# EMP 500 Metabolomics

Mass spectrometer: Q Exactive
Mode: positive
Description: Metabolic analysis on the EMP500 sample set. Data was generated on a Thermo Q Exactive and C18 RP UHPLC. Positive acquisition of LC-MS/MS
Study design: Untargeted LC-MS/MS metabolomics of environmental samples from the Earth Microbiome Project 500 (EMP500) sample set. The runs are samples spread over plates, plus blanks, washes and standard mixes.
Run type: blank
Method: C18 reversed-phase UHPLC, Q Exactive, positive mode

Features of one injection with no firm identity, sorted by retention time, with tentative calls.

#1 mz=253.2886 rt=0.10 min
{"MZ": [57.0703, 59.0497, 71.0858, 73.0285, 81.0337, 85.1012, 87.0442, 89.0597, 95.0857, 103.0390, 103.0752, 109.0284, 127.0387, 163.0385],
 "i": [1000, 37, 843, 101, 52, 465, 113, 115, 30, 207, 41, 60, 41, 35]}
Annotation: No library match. Ranked ion formulas (unconfirmed): C18H37+ (47% of fragment height). Top candidate: [M+H]+ of C18H36. Under C18H37+: main product ions: 85.1012 C6H13+, 71.0858 C5H11+, 57.0703 C4H9+.

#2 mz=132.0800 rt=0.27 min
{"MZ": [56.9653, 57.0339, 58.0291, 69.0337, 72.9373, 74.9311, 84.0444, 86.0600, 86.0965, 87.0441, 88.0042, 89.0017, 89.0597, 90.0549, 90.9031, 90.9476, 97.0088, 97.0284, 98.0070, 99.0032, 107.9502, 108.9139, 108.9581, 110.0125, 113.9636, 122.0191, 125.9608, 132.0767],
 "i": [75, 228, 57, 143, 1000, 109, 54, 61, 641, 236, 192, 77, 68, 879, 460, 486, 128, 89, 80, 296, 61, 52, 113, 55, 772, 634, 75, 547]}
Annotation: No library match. No formula scored well. By mass alone: 89.0597 C4H9O2+, 87.0441 C4H7O2+, 57.0339 C3H5O+.

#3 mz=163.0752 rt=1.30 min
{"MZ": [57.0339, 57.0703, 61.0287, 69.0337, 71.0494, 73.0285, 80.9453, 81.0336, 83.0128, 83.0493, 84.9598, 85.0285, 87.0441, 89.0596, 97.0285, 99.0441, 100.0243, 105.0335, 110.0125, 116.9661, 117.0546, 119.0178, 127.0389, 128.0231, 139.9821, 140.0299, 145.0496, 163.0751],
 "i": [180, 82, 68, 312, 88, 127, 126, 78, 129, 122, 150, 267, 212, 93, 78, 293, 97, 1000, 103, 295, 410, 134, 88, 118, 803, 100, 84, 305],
 "annotation": ["C3H5O+", "", "C2H5O2+", "C4H5O+ loss of C6H6O", "C4H7O+ loss of C6H4O", "C3H5O2+ loss of C7H6", "", "C5H5O+ loss of C5H6O", "C4H3O2+ loss of C6H8", "C5H7O+ loss of C5H4O", "", "C4H5O2+ loss of C6H6", "C4H7O2+ loss of C6H4", "", "C5H5O2+ loss of C5H6", "C5H7O2+ loss of C5H4", "", "C7H5O+ loss of C3H6O", "", "", "", "", "", "", "", "", "", "precursor"]}
Annotation: Best ion formula, uncertain: C10H11O2+. A better scan would help confirm this. (p = 0.77).
Ranked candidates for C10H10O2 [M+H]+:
  Benzoylacetone, CC(=O)CC(=O)c1ccccc1, p=0.23
  Allyl benzoate, C=CCOC(=O)c1ccccc1, p=0.09
  not listed, p=0.68

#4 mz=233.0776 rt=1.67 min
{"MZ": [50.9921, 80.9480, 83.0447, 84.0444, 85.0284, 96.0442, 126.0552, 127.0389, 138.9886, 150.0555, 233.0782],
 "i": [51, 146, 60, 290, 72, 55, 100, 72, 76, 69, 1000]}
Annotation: Best ion formula, uncertain: C11H14NaO4+. This ion alone may not settle the call.

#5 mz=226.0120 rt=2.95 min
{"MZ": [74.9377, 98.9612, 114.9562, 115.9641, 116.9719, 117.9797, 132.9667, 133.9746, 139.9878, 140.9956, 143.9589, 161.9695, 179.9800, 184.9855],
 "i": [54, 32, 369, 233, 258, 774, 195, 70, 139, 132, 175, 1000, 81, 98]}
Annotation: Likely inorganic or metal-containing ion. (p = 0.80)

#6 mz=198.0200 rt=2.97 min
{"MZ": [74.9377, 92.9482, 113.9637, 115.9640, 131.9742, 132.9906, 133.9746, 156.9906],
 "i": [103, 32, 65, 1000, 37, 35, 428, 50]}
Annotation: Likely inorganic or metal-containing ion. (p = 0.80)

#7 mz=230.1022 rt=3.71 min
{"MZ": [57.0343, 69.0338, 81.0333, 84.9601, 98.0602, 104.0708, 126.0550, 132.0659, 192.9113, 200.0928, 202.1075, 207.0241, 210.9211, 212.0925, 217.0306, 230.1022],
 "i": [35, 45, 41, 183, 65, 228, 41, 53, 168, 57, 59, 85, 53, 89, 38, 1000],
 "annotation": ["C3H5O+", "C4H5O+", "C5H5O+", "", "C5H8NO+", "C4H10NO2+", "C6H8NO2+", "C5H10NO3+ loss of C5H6O2", "", "C9H14NO4+ loss of CH2O", "C9H16NO4+ loss of CO", "", "", "C10H14NO4+ loss of H2O", "", "precursor"]}
Annotation: Ion formula C10H16NO5+; adduct and structure open. A better scan would help confirm this. (p = 0.97)

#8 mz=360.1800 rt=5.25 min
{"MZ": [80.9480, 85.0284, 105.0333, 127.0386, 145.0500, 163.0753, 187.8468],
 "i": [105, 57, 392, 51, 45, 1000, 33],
 "annotation": ["", "C4H5O2+", "C7H5O+", "C6H7O3+", "C6H9O4+", "C10H11O2+", ""]}
Annotation: Best ion formula, uncertain: C20H26NO5+. (p = 0.70)

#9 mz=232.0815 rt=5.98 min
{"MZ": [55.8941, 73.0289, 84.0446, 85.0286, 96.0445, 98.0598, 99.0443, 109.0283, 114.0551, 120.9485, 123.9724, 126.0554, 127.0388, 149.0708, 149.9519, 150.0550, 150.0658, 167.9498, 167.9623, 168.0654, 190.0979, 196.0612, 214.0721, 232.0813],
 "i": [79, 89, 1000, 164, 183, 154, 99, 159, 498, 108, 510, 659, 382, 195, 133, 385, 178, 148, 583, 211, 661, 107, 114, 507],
 "annotation": ["", "C3H5O2+", "C4H6NO+", "C4H5O2+", "C5H6NO+", "C5H8NO+", "C5H7O2+", "C6H5O2+", "C5H8NO2+", "", "", "C6H8NO2+", "C6H7O3+", "", "", "C8H8NO2+ loss of CH6O4", "", "", "", "C8H10NO3+ loss of CH2O2 + H2O", "", "C9H10NO4+ loss of 2 H2O", "C9H12NO5+ loss of H2O", "precursor"]}
Annotation: Best ion formula, uncertain: C9H14NO6+. The call may need more than this one scan. (p = 0.60)

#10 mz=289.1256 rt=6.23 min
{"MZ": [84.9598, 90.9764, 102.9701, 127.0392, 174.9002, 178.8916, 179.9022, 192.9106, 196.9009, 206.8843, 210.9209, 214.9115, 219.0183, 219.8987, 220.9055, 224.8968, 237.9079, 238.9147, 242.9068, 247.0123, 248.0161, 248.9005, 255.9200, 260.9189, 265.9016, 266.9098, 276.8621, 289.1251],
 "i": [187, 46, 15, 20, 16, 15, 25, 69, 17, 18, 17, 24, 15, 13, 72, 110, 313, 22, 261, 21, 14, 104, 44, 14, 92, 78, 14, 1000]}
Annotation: Ion formula C11H22NaO7+; adduct and structure open. This ion alone may not settle the call.

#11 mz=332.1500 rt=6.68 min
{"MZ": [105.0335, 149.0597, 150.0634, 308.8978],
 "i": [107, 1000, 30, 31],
 "annotation": ["C7H5O+", "C9H9O2+", "", ""]}
Annotation: [M+NH4]+ of C18H18O5; probably Diethylene glycol dibenzoate, O=C(OCCOCCOC(=O)c1ccccc1)c1ccccc1 or a near isomer. Likely class: Benzene and substituted derivatives. (p = 0.89).
Ranked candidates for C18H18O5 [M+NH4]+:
  Diethylene glycol dibenzoate, O=C(OCCOCCOC(=O)c1ccccc1)c1ccccc1, p=0.49
  not listed, p=0.51

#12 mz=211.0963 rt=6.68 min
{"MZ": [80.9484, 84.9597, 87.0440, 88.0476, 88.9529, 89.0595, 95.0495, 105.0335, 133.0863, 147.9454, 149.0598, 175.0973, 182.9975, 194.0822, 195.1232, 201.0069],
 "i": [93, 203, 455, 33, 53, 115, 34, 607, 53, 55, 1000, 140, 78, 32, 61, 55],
 "annotation": ["", "", "C4H7O2+", "", "", "C4H9O2+", "", "C7H5O+", "", "", "C9H9O2+ loss of C2H6O2", "", "", "", "", ""]}
Annotation: [M+H]+ of C11H14O4; a weak lead is 2-(2-Hydroxyethoxy)ethyl benzoate, O=C(OCCOCCO)c1ccccc1 or something close to it. Likely class: Benzene and substituted derivatives. (p = 0.52).
Ranked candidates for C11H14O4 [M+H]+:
  2-(2-Hydroxyethoxy)ethyl benzoate, O=C(OCCOCCO)c1ccccc1, p=0.41
  not listed, p=0.59

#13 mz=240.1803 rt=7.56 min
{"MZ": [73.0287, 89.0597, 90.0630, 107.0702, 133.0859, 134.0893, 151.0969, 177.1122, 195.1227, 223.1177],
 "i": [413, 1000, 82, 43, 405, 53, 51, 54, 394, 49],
 "annotation": ["C3H5O2+", "C4H9O2+", "", "C4H11O3+", "", "", "C6H15O4+ loss of C4H11NO", "C8H17O4+ loss of C2H9NO", "C8H19O5+ loss of C2H7N", ""]}
Annotation: [M+NH4]+ of C10H22O5; a weak lead is 3,6,9,12-Tetraoxatetradecan-1-ol, CCOCCOCCOCCOCCO or something close to it. Likely class: Organooxygen compounds. (p = 0.52).
Ranked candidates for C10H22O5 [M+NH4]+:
  3,6,9,12-Tetraoxatetradecan-1-ol, CCOCCOCCOCCOCCO, p=0.45
  not listed, p=0.55

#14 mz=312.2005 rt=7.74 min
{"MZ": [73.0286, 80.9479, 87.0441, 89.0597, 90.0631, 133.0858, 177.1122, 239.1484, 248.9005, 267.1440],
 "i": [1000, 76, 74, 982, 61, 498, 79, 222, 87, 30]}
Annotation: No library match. Ranked ion formulas (unconfirmed): C13H30NO7+ (66% of fragment height). By mass alone: 89.0597 C4H9O2+, 87.0441 C4H7O2+, 73.0286 C3H5O2+.

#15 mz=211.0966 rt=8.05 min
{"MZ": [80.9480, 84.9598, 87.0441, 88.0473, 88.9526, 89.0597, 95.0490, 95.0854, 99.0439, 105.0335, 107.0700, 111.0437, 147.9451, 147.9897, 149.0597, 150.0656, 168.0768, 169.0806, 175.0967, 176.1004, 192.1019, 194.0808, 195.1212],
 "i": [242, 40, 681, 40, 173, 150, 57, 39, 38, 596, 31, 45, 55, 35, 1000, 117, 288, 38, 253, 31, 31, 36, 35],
 "annotation": ["", "", "C4H7O2+", "", "", "C4H9O2+", "C6H7O+", "", "", "C7H5O+", "", "C6H7O2+", "", "", "C9H9O2+ loss of C2H6O2", "", "", "", "", "", "", "", ""]}
Annotation: [M+H]+ of C11H14O4; a weak lead is 2-(2-Hydroxyethoxy)ethyl benzoate, O=C(OCCOCCO)c1ccccc1 or something close to it. Likely class: Benzene and substituted derivatives. (p = 0.52).
Ranked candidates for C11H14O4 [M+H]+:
  2-(2-Hydroxyethoxy)ethyl benzoate, O=C(OCCOCCO)c1ccccc1, p=0.40
  not listed, p=0.60

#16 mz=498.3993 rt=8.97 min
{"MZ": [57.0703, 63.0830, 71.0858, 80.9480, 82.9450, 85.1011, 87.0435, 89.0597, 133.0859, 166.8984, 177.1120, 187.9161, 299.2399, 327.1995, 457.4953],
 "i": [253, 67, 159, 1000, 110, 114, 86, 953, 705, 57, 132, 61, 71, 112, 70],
 "annotation": ["C4H9+", "", "C5H11+", "", "", "C6H13+", "C4H7O2+", "C4H9O2+", "", "", "C8H17O4+", "", "", "", ""]}
Annotation: Ion C25H56NO8+, likely [M+NH4]+ of C25H52O8; structure open. Likely class: Organooxygen compounds. (p = 0.97).
Ranked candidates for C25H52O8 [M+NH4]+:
  CCCCCCCCCCCOCCOCCOCCOCCOCCOCCOCCO, p=0.30
  not listed, p=0.70

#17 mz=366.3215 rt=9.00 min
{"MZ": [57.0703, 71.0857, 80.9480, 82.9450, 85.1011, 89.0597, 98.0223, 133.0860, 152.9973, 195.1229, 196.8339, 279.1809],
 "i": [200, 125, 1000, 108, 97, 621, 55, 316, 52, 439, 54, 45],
 "annotation": ["C4H9+", "C5H11+", "", "", "C6H13+", "", "", "", "", "C8H19O5+", "", ""]}
Annotation: Ion C19H44NO5+, likely [M+NH4]+ of C19H40O5; structure open. Likely class: Organooxygen compounds. A better scan would help confirm this. (p = 0.88).
Ranked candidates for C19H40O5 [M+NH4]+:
  2-[2-[2-(2-undecoxyethoxy)ethoxy]ethoxy]ethanol, CCCCCCCCCCCOCCOCCOCCOCCO, p=0.40
  not listed, p=0.60

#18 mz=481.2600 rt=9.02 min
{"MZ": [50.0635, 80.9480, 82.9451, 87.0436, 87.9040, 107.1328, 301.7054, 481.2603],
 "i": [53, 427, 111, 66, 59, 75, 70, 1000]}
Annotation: Ion formula C20H42NaO11+; adduct and structure open. This ion alone may not settle the call.

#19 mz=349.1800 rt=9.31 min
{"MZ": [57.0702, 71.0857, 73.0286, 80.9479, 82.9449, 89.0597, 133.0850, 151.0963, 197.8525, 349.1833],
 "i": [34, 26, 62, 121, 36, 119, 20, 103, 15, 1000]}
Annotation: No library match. No formula scored well. By mass alone: 89.0597 C4H9O2+, 73.0286 C3H5O2+, 71.0857 C5H11+, 57.0702 C4H9+.
